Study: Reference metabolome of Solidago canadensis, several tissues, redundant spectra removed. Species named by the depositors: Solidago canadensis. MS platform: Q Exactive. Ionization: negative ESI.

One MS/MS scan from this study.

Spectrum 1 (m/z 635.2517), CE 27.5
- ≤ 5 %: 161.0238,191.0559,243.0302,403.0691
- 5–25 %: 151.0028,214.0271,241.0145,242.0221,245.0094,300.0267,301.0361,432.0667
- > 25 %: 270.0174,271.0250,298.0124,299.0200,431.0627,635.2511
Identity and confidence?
Ranked ion formulas (unconfirmed): C36H35N4O7- (93% of fragment height).
